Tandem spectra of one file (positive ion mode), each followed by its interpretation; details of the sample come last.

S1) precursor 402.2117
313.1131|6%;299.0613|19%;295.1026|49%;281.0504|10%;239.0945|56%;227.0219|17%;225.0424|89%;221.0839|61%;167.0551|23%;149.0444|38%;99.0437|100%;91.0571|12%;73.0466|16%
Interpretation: Reads as siloxane background ion. RT 19.2 min.

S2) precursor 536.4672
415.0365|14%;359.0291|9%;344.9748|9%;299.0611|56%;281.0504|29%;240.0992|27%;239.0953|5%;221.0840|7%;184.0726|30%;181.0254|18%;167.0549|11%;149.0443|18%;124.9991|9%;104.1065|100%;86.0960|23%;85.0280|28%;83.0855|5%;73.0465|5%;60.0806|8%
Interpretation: Low-mass fragments fit 149.0443 C5H9O5+, 104.1065 C5H14NO+, 86.0960 C5H12N+, 85.0280 C4H5O2+, 83.0855 C6H11+, 60.0806 C3H10N+. Commonly read as 104.1065 (choline), 85.0280 (the acylcarnitine marker), though other structures fit. RT 19.2 min.

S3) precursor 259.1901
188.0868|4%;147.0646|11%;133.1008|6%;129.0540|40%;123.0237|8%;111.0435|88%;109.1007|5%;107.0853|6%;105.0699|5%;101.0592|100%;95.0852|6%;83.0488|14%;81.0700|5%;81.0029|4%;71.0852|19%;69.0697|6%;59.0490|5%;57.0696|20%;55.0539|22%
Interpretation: [M+H]+ of C14H26O4; probably Mono(2-ethylhexyl) adipate, CCCCC(CC)COC(=O)CCCCC(=O)O or a near isomer. Class: Fatty Acyls. RT 19.1 min.
Peaks: 147.0646 = C6H11O4+; 133.1008 = C10H13+; 129.0540 = C6H9O3+; 111.0435 = C6H7O2+; 109.1007 = C8H13+; 107.0853 = C8H11+; 105.0699 = C8H9+; 101.0592 = C5H9O2+; 95.0852 = C7H11+; 83.0488 = C5H7O+; 81.0700 = C6H9+; 71.0852 = C5H11+; 69.0697 = C5H9+; 59.0490 = C3H7O+; 57.0696 = C4H9+; 55.0539 = C4H7+
Candidates for C14H26O4 [M+H]+, with the chance of each: Mono(2-ethylhexyl) adipate, CCCCC(CC)COC(=O)CCCCC(=O)O, p=0.40; Diisobutyl adipate, CC(C)COC(=O)CCCCC(=O)OCC(C)C, p=0.04; something else, p=0.56

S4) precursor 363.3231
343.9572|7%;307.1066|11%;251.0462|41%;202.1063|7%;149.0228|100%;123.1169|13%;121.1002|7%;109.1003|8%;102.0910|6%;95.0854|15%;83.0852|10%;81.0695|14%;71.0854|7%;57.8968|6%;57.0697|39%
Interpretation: Low-mass fragments fit 123.1169 C9H15+, 121.1002 C9H13+, 109.1003 C8H13+, 102.0910 C5H12NO+, 95.0854 C7H11+, 83.0852 C6H11+, 81.0695 C6H9+, 71.0854 C5H11+, 57.0697 C4H9+. RT 19.1 min.

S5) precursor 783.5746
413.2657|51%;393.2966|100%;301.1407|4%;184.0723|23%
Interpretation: Ion C46H80NaO8+, likely [M+Na]+ of C46H80O8; structure open. RT 19.2 min.
Peaks: 413.2657 = C24H38NaO4+; 393.2966 = C22H42NaO4+; 301.1407 = C16H22NaO4+; 184.0723 = C9H12O4+•

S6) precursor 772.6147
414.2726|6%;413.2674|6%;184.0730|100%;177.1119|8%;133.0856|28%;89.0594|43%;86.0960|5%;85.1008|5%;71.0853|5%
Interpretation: Low-mass fragments fit 133.0856 C6H13O3+, 89.0594 C4H9O2+, 86.0960 C5H12N+, 71.0853 C5H11+. Commonly read as 133.0856 (polyethylene glycol unit), 89.0594 (polyethylene glycol unit), though other structures fit. RT 19.2 min.

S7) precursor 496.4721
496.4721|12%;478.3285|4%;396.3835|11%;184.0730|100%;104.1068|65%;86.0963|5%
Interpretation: Low-mass fragments fit 104.1068 C5H14NO+, 86.0963 C5H12N+. Commonly read as 104.1068 (choline), though other structures fit. RT 19.2 min.

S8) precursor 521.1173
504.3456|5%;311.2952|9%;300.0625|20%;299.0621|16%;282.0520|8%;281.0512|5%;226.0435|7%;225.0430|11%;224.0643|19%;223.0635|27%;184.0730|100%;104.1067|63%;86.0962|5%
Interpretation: Reads as siloxane background ion. A better scan would help confirm this. RT 19.0 min.

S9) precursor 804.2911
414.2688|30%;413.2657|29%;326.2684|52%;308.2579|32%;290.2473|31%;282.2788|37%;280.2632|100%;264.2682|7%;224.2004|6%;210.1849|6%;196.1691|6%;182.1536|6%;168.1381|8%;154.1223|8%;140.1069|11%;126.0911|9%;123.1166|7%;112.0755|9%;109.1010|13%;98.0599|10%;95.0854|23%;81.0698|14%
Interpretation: Low-mass fragments fit 168.1381 C10H18NO+, 154.1223 C9H16NO+, 140.1069 C8H14NO+, 126.0911 C7H12NO+, 123.1166 C9H15+, 112.0755 C6H10NO+, 109.1010 C8H13+, 98.0599 C5H8NO+, 95.0854 C7H11+, 81.0698 C6H9+. RT 19.1 min.

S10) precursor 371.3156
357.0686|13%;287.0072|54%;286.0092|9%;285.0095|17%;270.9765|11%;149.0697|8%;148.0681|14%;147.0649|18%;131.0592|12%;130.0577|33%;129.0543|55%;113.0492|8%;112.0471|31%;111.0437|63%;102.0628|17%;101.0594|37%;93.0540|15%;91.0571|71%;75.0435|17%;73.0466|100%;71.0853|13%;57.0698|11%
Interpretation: [M+H]+ of C22H42O4; best candidate, uncertain: Di(2-ethylhexyl) adipate, CCCCC(CC)COC(=O)CCCCC(=O)OCC(CC)CCCC. Some main peaks are unassigned, so the spectrum may be mixed. RT 19.2 min.

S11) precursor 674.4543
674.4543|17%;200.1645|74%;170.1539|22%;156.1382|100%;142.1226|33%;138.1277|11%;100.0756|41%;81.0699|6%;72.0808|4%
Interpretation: Low-mass fragments fit 170.1539 C10H20NO+, 156.1382 C9H18NO+, 142.1226 C8H16NO+, 138.1277 C9H16N+, 100.0756 C5H10NO+, 81.0699 C6H9+. RT 19.2 min.

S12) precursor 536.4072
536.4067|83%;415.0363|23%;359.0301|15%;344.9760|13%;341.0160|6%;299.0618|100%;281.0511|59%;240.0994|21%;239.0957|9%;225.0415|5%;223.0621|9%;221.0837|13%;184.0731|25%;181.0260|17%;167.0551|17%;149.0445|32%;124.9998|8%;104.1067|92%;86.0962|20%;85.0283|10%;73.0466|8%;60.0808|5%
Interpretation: Low-mass fragments fit 104.1067 C5H14NO+, 86.0962 C5H12N+, 85.0283 C4H5O2+. Commonly read as 104.1067 (choline), though other structures fit. RT 19.2 min.

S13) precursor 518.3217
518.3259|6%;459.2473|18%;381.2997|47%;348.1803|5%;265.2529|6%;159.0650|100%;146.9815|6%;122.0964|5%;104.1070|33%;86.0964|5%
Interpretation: Likely the lipid LPC 16:0 (C24H50NO7P, [M+Na]+). RT 19.2 min.
Peaks: 518.3259 = precursor; 459.2473 = C21H41NaO7P+; 381.2997 = C23H41O4+; 159.0650 = C7H11O4+; 146.9815 = C2H5NaO4P+; 122.0964 = C8H12N+; 104.1070 = C5H14NO+; 86.0964 = C5H12N+

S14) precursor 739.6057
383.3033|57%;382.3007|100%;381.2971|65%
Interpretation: Composition C42H84NaO8+; not identified further. This ion alone may not settle the call. Some main peaks are unassigned, so the spectrum may be mixed. RT 19.1 min.

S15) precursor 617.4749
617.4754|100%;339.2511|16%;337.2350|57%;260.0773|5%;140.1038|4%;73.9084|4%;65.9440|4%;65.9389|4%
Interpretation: Ion formula probably C36H66NaO6+. RT 19.1 min.
Peaks: 617.4754 = precursor; 339.2511 = C20H35O4+; 337.2350 = C18H34NaO4+

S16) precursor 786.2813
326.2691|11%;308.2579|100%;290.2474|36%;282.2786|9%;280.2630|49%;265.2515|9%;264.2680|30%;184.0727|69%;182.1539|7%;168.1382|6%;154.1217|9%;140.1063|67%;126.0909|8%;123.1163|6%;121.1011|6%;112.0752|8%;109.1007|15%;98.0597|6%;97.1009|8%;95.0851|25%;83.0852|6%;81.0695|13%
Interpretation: Low-mass fragments fit 168.1382 C10H18NO+, 140.1063 C8H14NO+, 126.0909 C7H12NO+, 123.1163 C9H15+, 121.1011 C9H13+, 112.0752 C6H10NO+, 109.1007 C8H13+, 98.0597 C5H8NO+, 97.1009 C7H13+, 95.0851 C7H11+, 83.0852 C6H11+, 81.0695 C6H9+. RT 19.1 min.

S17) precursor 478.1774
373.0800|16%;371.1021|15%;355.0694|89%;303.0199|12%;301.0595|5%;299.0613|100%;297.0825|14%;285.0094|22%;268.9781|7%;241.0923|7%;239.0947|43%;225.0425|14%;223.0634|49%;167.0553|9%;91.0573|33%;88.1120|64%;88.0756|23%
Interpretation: Reads as siloxane background ion. RT 19.1 min.

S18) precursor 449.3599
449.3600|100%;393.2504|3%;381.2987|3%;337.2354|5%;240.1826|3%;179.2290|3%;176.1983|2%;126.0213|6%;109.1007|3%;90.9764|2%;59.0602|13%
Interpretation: Ion formula probably C26H50NaO4+. This ion alone may not settle the call. RT 19.1 min.

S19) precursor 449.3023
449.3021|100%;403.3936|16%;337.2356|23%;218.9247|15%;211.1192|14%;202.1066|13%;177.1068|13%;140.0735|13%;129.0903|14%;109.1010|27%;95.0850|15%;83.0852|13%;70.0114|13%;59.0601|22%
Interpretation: A weak lead: LPA 20:0, C23H47O7P, [M+H-H2O]+. RT 19.2 min.

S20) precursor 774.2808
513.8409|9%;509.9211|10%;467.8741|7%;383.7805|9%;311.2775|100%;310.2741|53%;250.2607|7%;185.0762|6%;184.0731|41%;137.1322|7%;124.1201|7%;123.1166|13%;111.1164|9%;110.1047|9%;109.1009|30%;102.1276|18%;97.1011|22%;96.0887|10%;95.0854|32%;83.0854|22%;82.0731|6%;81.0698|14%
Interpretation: Low-mass fragments fit 137.1322 C10H17+, 123.1166 C9H15+, 111.1164 C8H15+, 109.1009 C8H13+, 102.1276 C6H16N+, 97.1011 C7H13+, 95.0854 C7H11+, 83.0854 C6H11+, 81.0698 C6H9+. RT 19.2 min.

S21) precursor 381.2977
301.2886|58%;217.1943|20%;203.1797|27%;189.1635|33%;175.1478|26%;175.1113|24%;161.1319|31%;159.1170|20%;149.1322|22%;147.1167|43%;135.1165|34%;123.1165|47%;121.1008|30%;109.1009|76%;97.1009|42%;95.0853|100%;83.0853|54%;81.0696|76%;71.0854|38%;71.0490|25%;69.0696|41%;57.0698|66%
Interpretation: A weak lead: MG 18:0, C21H42O4, [M+Na]+. RT 19.1 min.
Peaks: 203.1797 = C15H23+; 189.1635 = C14H21+; 175.1478 = C13H19+; 161.1319 = C12H17+; 159.1170 = C12H15+; 149.1322 = C11H17+; 147.1167 = C11H15+; 135.1165 = C10H15+; 123.1165 = C9H15+; 121.1008 = C9H13+; 109.1009 = C8H13+; 97.1009 = C7H13+; 95.0853 = C7H11+; 83.0853 = C6H11+; 81.0696 = C6H9+; 71.0854 = C5H11+; 71.0490 = C4H7O+; 69.0696 = C5H9+; 57.0698 = C4H9+

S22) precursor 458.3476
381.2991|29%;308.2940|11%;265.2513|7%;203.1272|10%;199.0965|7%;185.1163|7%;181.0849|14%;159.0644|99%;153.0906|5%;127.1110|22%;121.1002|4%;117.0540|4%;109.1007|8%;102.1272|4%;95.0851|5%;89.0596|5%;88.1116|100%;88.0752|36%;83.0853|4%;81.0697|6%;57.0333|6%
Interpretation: Formula candidates: C25H48NO6+, score 0.86. Under C25H48NO6+: fragment formulas: 381.2991 C23H41O4+, 308.2940 C20H38NO+, 265.2513 C18H33O+, 203.1272 C10H19O4+, 199.0965 C10H15O4+, 185.1163 C10H17O3+, 181.0849 C10H13O3+, 159.0644 C7H11O4+, 153.0906 C9H13O2+, 127.1110 C8H15O+, 121.1002 C9H13+, 117.0540 C5H9O3+, 109.1007 C8H13+, 102.1272 C6H16N+, 95.0851 C7H11+, 88.1116 C5H14N+, 88.0752 C4H10NO+, 83.0853 C6H11+, 81.0697 C6H9+, 57.0333 C3H5O+. RT 19.2 min.

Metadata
Organism: Homo sapiens
Acquired on: Orbitrap Eclipse
Preparation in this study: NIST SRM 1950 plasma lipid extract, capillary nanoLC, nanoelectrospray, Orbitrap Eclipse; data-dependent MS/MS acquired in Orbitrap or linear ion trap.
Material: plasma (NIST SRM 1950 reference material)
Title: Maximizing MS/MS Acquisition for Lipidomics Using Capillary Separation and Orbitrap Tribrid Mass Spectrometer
